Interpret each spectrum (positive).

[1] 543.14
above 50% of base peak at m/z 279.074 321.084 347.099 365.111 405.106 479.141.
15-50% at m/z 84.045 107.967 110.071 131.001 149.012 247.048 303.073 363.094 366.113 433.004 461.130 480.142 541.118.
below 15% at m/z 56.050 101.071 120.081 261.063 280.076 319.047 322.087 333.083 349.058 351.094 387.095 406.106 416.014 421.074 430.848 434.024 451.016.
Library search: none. No confident formula. Low-mass fragments fit 120.081 C8H10N+, 110.071 C5H8N3+, 101.071 C4H9N2O+, 84.045 C4H6NO+, 56.050 C3H6N+. Often a marker: 110.071 (histidine immonium), 84.045 (glutamate or glutamine fragment); isomers are possible. Observed at 7.7 min.

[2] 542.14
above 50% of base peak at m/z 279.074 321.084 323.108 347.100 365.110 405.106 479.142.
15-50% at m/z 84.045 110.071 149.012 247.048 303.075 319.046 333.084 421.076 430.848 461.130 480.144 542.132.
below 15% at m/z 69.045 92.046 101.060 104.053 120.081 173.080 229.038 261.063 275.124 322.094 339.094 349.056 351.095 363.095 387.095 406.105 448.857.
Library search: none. No confident formula. Low-mass fragments fit 120.081 C8H10N+, 110.071 C5H8N3+, 101.060 C5H9O2+, 84.045 C4H6NO+, 69.045 C3H5N2+. Often a marker: 110.071 (histidine immonium), 84.045 (glutamate or glutamine fragment); isomers are possible. Observed at 7.8 min.

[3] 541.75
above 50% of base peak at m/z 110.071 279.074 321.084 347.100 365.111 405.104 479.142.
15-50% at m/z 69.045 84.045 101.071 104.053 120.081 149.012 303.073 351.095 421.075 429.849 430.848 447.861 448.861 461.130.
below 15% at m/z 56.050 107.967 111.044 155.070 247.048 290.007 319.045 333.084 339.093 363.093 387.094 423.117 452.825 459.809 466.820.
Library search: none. No confident formula. Low-mass fragments fit 120.081 C8H10N+, 110.071 C5H8N3+, 101.071 C4H9N2O+, 84.045 C4H6NO+, 69.045 C3H5N2+, 56.050 C3H6N+. Often a marker: 120.081 (phenylalanine immonium), 110.071 (histidine immonium), 84.045 (glutamate or glutamine fragment); isomers are possible. Observed at 7.9 min.

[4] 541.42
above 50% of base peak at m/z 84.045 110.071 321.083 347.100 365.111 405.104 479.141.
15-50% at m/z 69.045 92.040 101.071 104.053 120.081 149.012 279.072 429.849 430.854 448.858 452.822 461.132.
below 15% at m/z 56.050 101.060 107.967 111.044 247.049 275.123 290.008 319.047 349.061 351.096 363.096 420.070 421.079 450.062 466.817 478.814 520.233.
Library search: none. No confident formula. Low-mass fragments fit 120.081 C8H10N+, 111.044 C6H7O2+, 110.071 C5H8N3+, 101.071 C4H9N2O+, 101.060 C5H9O2+, 84.045 C4H6NO+, 69.045 C3H5N2+, 56.050 C3H6N+. Often a marker: 120.081 (phenylalanine immonium), 110.071 (histidine immonium), 84.045 (glutamate or glutamine fragment); isomers are possible. Observed at 8.0 min.

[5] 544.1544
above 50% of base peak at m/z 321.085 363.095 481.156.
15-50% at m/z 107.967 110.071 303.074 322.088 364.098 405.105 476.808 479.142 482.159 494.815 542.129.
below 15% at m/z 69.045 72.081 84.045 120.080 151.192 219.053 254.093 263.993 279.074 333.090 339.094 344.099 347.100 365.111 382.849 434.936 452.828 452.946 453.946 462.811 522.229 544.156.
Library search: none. No confident formula. Low-mass fragments fit 110.071 C5H8N3+, 84.045 C4H6NO+. Often a marker: 110.071 (histidine immonium); isomers are possible. Observed at 8.0 min.

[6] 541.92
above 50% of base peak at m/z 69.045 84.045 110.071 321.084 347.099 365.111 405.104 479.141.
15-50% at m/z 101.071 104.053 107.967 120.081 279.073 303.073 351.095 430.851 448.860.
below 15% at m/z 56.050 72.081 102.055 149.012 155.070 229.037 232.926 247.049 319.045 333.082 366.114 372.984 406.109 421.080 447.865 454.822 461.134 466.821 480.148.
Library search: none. No confident formula. Low-mass fragments fit 120.081 C8H10N+, 110.071 C5H8N3+, 102.055 C4H8NO2+, 101.071 C4H9N2O+, 84.045 C4H6NO+, 72.081 C4H10N+, 69.045 C3H5N2+, 56.050 C3H6N+. Often a marker: 120.081 (phenylalanine immonium), 110.071 (histidine immonium), 84.045 (glutamate or glutamine fragment); isomers are possible. Observed at 8.1 min.

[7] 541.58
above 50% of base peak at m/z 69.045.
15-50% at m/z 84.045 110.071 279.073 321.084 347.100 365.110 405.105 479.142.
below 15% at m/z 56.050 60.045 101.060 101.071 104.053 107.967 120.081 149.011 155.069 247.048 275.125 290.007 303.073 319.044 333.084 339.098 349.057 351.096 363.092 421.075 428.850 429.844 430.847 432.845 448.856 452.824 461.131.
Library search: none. No confident formula. Low-mass fragments fit 120.081 C8H10N+, 110.071 C5H8N3+, 101.071 C4H9N2O+, 84.045 C4H6NO+, 69.045 C3H5N2+. Often a marker: 110.071 (histidine immonium), 84.045 (glutamate or glutamine fragment); isomers are possible. Observed at 8.2 min.

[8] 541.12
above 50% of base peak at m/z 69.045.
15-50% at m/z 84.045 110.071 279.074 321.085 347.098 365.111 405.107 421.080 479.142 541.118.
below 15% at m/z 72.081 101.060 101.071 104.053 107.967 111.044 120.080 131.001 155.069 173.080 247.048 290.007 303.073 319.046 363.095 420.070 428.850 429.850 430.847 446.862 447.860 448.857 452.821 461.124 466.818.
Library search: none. No confident formula. Low-mass fragments fit 120.080 C8H10N+, 110.071 C5H8N3+, 84.045 C4H6NO+, 69.045 C3H5N2+. Often a marker: 110.071 (histidine immonium), 84.045 (glutamate or glutamine fragment); isomers are possible. Observed at 8.2 min.

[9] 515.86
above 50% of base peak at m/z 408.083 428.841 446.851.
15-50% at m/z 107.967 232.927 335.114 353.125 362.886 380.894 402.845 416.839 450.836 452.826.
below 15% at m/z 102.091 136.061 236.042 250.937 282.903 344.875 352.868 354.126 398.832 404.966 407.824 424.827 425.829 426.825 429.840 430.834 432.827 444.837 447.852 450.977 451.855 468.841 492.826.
Likely inorganic or metal-containing ion. Observed at 8.2 min.

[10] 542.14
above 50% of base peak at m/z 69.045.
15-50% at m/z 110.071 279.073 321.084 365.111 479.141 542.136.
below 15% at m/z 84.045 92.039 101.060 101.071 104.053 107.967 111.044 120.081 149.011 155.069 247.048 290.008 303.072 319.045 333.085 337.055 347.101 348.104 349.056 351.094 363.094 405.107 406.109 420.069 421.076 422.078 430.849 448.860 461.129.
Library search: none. No confident formula. Low-mass fragments fit 120.081 C8H10N+, 110.071 C5H8N3+, 101.071 C4H9N2O+, 84.045 C4H6NO+, 69.045 C3H5N2+. Often a marker: 110.071 (histidine immonium); isomers are possible. Observed at 8.2 min.

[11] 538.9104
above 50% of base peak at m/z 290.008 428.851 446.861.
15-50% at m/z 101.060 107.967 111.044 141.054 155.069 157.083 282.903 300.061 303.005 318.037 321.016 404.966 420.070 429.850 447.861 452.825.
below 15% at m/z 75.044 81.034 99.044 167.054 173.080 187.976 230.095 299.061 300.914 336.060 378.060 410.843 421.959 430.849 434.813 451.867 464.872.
Likely inorganic or metal-containing ion. Observed at 8.3 min.

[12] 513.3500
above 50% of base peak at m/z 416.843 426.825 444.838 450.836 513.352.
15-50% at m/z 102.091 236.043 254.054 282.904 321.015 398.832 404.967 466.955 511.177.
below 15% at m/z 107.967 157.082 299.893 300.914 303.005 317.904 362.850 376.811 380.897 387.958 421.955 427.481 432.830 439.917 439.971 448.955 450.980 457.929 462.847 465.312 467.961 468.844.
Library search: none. No confident formula. Low-mass fragments fit 102.091 C5H12NO+. Observed at 8.3 min.

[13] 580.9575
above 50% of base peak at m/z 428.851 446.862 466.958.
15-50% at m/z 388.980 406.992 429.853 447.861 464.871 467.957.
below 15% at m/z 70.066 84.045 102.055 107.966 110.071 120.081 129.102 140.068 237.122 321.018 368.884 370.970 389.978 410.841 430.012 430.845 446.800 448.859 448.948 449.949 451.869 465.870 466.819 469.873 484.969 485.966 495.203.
Likely inorganic or metal-containing ion. Observed at 8.4 min.

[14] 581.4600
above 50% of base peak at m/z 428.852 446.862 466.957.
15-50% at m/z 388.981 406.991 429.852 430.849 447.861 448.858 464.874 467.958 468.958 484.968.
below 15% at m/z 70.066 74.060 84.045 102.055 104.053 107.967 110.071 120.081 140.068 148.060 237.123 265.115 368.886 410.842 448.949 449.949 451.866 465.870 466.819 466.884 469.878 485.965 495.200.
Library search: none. No confident formula. Low-mass fragments fit 120.081 C8H10N+, 110.071 C5H8N3+, 84.045 C4H6NO+, 70.066 C4H8N+. Observed at 8.4 min.

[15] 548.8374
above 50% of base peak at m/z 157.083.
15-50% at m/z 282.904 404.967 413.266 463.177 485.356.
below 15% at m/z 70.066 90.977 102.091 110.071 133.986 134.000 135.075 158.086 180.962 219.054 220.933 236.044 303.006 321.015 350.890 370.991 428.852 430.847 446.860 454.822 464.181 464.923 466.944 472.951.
Likely inorganic or metal-containing ion. A better scan would help confirm this. Observed at 8.4 min.

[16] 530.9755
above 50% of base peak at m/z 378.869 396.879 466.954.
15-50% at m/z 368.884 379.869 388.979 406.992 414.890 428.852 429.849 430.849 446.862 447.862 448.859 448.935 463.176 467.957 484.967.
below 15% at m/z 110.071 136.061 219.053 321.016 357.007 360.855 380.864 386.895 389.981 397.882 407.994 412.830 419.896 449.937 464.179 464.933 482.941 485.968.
Likely inorganic or metal-containing ion. Observed at 8.5 min.

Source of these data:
Species: Nostoc punctiforme
Mass spectrometer: Q Exactive
Preparation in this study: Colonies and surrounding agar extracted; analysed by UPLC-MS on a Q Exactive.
Run details: genotype: wild type; extract: colony and surrounding agar; strain: ATCC 29133 (PCC 73102)
Title: Nostoc punctiforme ATCC 29133
